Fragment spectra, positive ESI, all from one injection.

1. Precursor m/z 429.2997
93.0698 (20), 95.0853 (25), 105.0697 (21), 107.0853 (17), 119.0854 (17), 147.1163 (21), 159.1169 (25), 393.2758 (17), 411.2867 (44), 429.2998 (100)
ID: Ion formula C27H41O4+; adduct and structure open. Confidence 1.00. RT 6.0 min.
Fragment ions: 429.2998: C27H41O4+ precursor; 159.1169: C12H15+; 147.1163: C11H15+; 119.0854: C9H11+; 107.0853: C8H11+; 105.0697: C8H9+; 95.0853: C7H11+; 93.0698: C7H9+

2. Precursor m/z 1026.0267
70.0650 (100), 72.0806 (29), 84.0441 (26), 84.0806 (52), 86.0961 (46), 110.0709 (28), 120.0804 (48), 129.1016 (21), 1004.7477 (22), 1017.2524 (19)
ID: Fragments with one fitting formula: 129.1016 C6H13N2O+, 120.0804 C8H10N+, 110.0709 C5H8N3+, 86.0961 C5H12N+, 84.0806 C5H10N+, 84.0441 C4H6NO+, 72.0806 C4H10N+, 70.0650 C4H8N+. Commonly read as 120.0804 (phenylalanine immonium), 110.0709 (histidine immonium), 86.0961 (leucine or isoleucine immonium), though other structures fit. RT 5.3 min.

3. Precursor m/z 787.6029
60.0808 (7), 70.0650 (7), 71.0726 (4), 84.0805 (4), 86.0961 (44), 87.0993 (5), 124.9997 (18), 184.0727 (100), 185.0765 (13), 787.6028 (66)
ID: Ion formula C44H85NO8P+; adduct and structure open. Likely class: Glycerophospholipids. What was isolated is the M+1 isotope of that ion. Confidence 0.97. RT 7.7 min.

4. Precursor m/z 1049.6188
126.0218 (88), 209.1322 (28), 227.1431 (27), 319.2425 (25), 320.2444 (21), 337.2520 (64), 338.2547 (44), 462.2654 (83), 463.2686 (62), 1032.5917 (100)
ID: Precursor loses NH3 to 1032.5917. RT 5.4 min.

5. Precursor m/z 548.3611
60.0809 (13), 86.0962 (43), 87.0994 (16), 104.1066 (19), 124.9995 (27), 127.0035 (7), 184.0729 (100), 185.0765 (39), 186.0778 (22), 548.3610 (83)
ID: Fragments with one fitting formula: 104.1066 C5H14NO+, 86.0962 C5H12N+, 60.0809 C3H10N+. Commonly read as 104.1066 (choline), though other structures fit. RT 7.5 min.

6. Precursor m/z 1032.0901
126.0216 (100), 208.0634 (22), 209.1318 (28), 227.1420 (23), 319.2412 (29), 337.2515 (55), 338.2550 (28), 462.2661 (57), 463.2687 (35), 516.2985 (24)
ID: Unknown. RT 5.3 min.

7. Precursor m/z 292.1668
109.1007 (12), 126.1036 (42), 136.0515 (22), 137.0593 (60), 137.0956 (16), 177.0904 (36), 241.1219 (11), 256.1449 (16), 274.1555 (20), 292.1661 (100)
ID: Tentative formulas, best first: C14H27ClNO3+, score 0.25. Precursor loses H2O to 274.1555, 2 H2O to 256.1449. Fragments with one fitting formula: 137.0956 C9H13O+, 109.1007 C8H13+. RT 6.0 min.

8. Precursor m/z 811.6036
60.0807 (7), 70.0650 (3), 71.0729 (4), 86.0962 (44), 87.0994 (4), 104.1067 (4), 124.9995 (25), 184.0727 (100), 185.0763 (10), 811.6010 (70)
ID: Probably PC 38:4, C46H84NO8P, as [M+H]+. What was isolated is the M+1 isotope of that ion. Confidence 0.87. RT 7.8 min.

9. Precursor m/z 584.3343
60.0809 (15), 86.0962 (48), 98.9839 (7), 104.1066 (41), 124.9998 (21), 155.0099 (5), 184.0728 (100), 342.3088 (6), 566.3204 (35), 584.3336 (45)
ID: Tentatively the lipid LPC 22:6;O (C30H50NO8P, [M+H]+). Confidence 0.58. RT 6.5 min.
Fragment ions: 584.3336: C30H51NO8P+ precursor; 184.0728: C5H15NO4P+; 155.0099: C3H8O5P+; 124.9998: C2H6O4P+; 104.1066: C5H14NO+; 98.9839: H4O4P+; 86.0962: C5H12N+; 60.0809: C3H10N+

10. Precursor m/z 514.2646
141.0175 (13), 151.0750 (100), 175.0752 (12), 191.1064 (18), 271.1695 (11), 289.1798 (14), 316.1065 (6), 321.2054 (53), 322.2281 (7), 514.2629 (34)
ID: Tentative formulas, best first: C25H40NO10+, score 0.79. If C25H40NO10+: assigned ions: 321.2054 C19H29O4+, 289.1798 C18H25O3+, 271.1695 C18H23O2+, 191.1064 C12H15O2+, 175.0752 C11H11O2+, 151.0750 C9H11O2+, 141.0175 C6H5O4+. RT 6.1 min.

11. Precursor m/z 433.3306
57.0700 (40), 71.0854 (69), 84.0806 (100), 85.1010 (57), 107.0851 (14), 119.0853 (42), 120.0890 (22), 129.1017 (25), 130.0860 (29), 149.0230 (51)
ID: Fragments with one fitting formula: 130.0860 C6H12NO2+, 129.1017 C6H13N2O+, 119.0853 C9H11+, 107.0851 C8H11+, 85.1010 C6H13+, 84.0806 C5H10N+, 71.0854 C5H11+, 57.0700 C4H9+. Commonly read as 84.0806 (lysine or pipecolate immonium), though other structures fit. RT 6.8 min.

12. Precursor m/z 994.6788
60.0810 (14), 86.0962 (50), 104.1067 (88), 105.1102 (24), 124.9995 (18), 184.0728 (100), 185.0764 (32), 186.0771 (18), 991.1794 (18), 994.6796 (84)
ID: Fragments with one fitting formula: 104.1067 C5H14NO+, 86.0962 C5H12N+, 60.0810 C3H10N+. Commonly read as 104.1067 (choline), though other structures fit. RT 7.6 min.

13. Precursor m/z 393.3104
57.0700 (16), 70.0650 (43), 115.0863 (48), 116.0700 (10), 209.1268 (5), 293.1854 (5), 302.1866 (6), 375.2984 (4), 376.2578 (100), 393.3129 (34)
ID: Ion C23H41N2O3+, likely [M+H]+ of C23H40N2O3; structure open. Confidence 0.80. RT 6.5 min.
Fragment ions: 393.3129: C23H41N2O3+ precursor; 293.1854: C16H25N2O3+; 116.0700: C5H10NO2+; 115.0863: C5H11N2O+; 70.0650: C4H8N+; 57.0700: C4H9+

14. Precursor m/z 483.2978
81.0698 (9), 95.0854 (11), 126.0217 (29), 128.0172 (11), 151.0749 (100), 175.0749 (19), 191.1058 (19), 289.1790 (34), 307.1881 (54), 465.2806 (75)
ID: Fragments with one fitting formula: 95.0854 C7H11+, 81.0698 C6H9+. RT 5.4 min.

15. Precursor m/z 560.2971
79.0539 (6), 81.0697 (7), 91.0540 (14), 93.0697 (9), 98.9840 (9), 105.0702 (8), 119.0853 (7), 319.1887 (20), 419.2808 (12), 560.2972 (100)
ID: Fragments with one fitting formula: 119.0853 C9H11+, 105.0702 C8H9+, 93.0697 C7H9+, 91.0540 C7H7+, 81.0697 C6H9+, 79.0539 C6H7+. Commonly read as 91.0540 (benzyl or tropylium), though other structures fit. RT 5.8 min.

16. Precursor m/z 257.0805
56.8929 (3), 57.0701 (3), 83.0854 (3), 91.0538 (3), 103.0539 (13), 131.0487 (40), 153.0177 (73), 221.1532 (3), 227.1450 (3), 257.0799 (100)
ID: Ion C15H13O4+, likely [M+H]+ of C15H12O4; structure open. Confidence 0.97. RT 6.1 min.
Ranked candidates for C15H12O4 [M+H]+: O=C1CC(=C2C=CCC=C2)Oc2cc(O)cc(O)c21 (in silico) (0.12); O=C1C=C(O)CC(=O)C1=C(O)C=Cc1ccccc1 (in silico) (0.08); something else (0.80)
Fragment ions: 257.0799: C15H13O4+ precursor; 153.0177: C7H5O4+; 131.0487: C9H7O+; 103.0539: C8H7+; 91.0538: C7H7+

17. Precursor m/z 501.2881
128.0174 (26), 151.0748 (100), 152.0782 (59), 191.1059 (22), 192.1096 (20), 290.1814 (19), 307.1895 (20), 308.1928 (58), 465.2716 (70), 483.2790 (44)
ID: No confident match or formula. RT 5.4 min.

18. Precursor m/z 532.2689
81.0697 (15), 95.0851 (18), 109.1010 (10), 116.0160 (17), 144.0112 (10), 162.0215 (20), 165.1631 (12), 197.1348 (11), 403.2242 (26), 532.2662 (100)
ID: Fragments with one fitting formula: 165.1631 C12H21+, 109.1010 C8H13+, 95.0851 C7H11+, 81.0697 C6H9+. RT 6.1 min.

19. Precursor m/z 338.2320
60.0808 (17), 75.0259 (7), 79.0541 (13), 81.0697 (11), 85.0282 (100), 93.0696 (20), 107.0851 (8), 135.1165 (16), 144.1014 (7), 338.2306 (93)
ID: Ion C19H32NO4+, likely [M+H]+ of C19H31NO4; structure open. Confidence 0.76. RT 5.5 min.
Fragment ions: 338.2306: C19H32NO4+ precursor; 144.1014: C7H14NO2+; 135.1165: C10H15+; 107.0851: C8H11+; 93.0696: C7H9+; 85.0282: C4H5O2+; 81.0697: C6H9+; 79.0541: C6H7+; 60.0808: C3H10N+

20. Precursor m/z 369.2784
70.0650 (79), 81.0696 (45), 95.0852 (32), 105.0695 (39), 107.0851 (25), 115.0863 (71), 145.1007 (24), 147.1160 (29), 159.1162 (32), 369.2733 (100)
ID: Fragments with one fitting formula: 159.1162 C12H15+, 147.1160 C11H15+, 145.1007 C11H13+, 115.0863 C5H11N2O+, 107.0851 C8H11+, 105.0695 C8H9+, 95.0852 C7H11+, 81.0696 C6H9+, 70.0650 C4H8N+. Commonly read as 70.0650 (proline immonium), though other structures fit. RT 6.7 min.

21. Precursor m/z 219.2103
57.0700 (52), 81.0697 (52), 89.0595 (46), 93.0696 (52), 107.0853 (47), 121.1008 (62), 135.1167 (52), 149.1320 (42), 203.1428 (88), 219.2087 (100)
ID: Ion formula C16H27+; adduct and structure open. Confidence 1.00. RT 7.1 min.
Fragment ions: 219.2087: C16H27+ precursor; 149.1320: C11H17+ loss of C5H10; 135.1167: C10H15+ loss of C6H12; 121.1008: C9H13+ loss of C7H14; 107.0853: C8H11+; 93.0696: C7H9+; 81.0697: C6H9+; 57.0700: C4H9+

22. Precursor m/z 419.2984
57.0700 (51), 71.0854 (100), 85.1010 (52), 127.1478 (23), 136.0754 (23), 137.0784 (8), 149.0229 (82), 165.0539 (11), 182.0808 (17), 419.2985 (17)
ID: Ion C25H40NO4+, likely [M+H]+ of C25H39NO4; structure open. Likely class: Carboxylic acids and derivatives. What was isolated is the M+1 isotope of that ion. Confidence 0.86. RT 7.8 min.

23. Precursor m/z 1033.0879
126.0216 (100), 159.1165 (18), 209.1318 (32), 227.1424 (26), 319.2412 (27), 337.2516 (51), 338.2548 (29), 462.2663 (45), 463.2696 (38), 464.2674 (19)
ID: Fragments with one fitting formula: 159.1165 C12H15+. RT 5.3 min.

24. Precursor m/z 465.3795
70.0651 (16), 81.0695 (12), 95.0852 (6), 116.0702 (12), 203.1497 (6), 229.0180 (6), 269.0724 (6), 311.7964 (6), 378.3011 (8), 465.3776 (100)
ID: Ion C26H49N4O3+, likely [M+H]+ of C26H48N4O3; structure open. Likely class: Carboxylic acids and derivatives. A better scan would help confirm this. Confidence 0.88. RT 6.9 min.
Fragment ions: 465.3776: C26H49N4O3+ precursor; 378.3011: C26H38N2+•; 203.1497: C8H19N4O2+; 116.0702: C5H10NO2+; 95.0852: C7H11+; 81.0695: C6H9+; 70.0651: C4H8N+

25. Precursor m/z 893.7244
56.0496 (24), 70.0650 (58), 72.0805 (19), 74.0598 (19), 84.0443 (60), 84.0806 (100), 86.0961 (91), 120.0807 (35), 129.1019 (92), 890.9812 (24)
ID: Fragments with one fitting formula: 129.1019 C6H13N2O+, 120.0807 C8H10N+, 86.0961 C5H12N+, 84.0806 C5H10N+, 84.0443 C4H6NO+, 74.0598 C3H8NO+, 72.0805 C4H10N+, 70.0650 C4H8N+, 56.0496 C3H6N+. Commonly read as 120.0807 (phenylalanine immonium), 86.0961 (leucine or isoleucine immonium), 84.0806 (lysine or pipecolate immonium), though other structures fit. RT 5.8 min.

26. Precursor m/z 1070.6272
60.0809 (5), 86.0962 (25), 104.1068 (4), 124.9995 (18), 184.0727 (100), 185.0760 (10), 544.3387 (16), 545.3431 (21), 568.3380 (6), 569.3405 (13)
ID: Fragments with one fitting formula: 86.0962 C5H12N+, 60.0809 C3H10N+. RT 7.2 min.

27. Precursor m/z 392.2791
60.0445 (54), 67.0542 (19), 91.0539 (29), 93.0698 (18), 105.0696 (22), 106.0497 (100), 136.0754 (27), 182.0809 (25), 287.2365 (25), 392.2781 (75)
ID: Tentatively the lipid FA 20:4 amide of serine (C23H37NO4, [M+H]+). Confidence 0.56. RT 7.8 min.
Fragment ions: 392.2781: C23H38NO4+ precursor; 287.2365: C20H31O+; 182.0809: C9H12NO3+; 136.0754: C8H10NO+; 106.0497: C3H8NO3+; 105.0696: C8H9+; 93.0698: C7H9+; 91.0539: C7H7+; 67.0542: C5H7+; 60.0445: C2H6NO+

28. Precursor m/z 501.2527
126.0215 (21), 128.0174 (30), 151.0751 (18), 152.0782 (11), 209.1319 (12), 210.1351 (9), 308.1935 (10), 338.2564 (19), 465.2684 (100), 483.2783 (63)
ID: Fragments with one fitting formula: 151.0751 C9H11O2+. RT 5.5 min.

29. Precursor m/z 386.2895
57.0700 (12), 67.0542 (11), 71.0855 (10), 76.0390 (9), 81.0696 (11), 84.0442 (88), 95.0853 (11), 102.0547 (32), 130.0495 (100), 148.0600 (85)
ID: Likely N-Palmitoyl glutamic acid, CCCCCCCCCCCCCCCC(=O)NC(CCC(=O)O)C(=O)O or a close isomer (C21H39NO5, [M+H]+). Likely class: Carboxylic acids and derivatives. Confidence 0.87. RT 8.0 min.
Ranked candidates for C21H39NO5 [M+H]+: N-Palmitoyl glutamic acid, CCCCCCCCCCCCCCCC(=O)NC(CCC(=O)O)C(=O)O (0.87); something else (0.13)
Fragment ions: 148.0600: C5H10NO4+; 130.0495: C5H8NO3+; 102.0547: C4H8NO2+; 95.0853: C7H11+; 84.0442: C4H6NO+; 81.0696: C6H9+; 76.0390: C2H6NO2+; 71.0855: C5H11+; 67.0542: C5H7+; 57.0700: C4H9+

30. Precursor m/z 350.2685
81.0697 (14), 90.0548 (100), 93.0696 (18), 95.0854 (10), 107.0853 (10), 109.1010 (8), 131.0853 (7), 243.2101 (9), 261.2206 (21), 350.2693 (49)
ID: Tentatively the lipid FA 18:3 amide of alanine (C21H35NO3, [M+H]+). Confidence 0.73. RT 7.9 min.
Fragment ions: 350.2693: C21H36NO3+ precursor; 261.2206: C18H29O+ loss of C3H7NO2; 243.2101: C18H27+; 131.0853: C10H11+; 109.1010: C8H13+; 107.0853: C8H11+; 95.0854: C7H11+; 93.0696: C7H9+; 90.0548: C3H8NO2+; 81.0697: C6H9+

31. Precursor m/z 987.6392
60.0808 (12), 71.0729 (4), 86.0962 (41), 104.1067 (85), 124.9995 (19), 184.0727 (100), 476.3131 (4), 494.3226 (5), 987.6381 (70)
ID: Tentative composition C48H97N2O14P2+. Likely class: Glycerophospholipids. Confidence 0.88. RT 7.1 min.
Fragment ions: 987.6381: C48H97N2O14P2+ precursor; 494.3226: C24H49NO7P+; 184.0727: C5H15NO4P+; 124.9995: C2H6O4P+; 104.1067: C5H14NO+; 86.0962: C5H12N+; 60.0808: C3H10N+

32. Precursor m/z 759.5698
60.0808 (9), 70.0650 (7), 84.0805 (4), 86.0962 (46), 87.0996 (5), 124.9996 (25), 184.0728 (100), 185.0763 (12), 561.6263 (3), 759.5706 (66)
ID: Probably PC 34:2, C42H80NO8P, as [M+H]+. What was isolated is the M+1 isotope of that ion. Confidence 0.83. RT 7.8 min.

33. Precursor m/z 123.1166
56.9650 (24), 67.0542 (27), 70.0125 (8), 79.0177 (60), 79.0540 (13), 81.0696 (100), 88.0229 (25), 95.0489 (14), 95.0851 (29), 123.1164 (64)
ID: Ion formula C9H15+; adduct and structure open. A better scan would help confirm this. Confidence 0.98. RT 6.3 min.
Fragment ions: 123.1164: C9H15+ precursor; 95.0851: C7H11+ loss of C2H4; 81.0696: C6H9+ loss of C3H6; 79.0540: C6H7+ loss of C3H8; 67.0542: C5H7+ loss of C4H8

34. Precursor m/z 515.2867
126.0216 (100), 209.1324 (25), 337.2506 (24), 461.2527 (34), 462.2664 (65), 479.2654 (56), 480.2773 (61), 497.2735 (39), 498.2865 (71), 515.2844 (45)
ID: Precursor loses 2 H2O to 479.2654. RT 5.4 min.

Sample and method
Source: Mus musculus
MS platform: Q Exactive
Title: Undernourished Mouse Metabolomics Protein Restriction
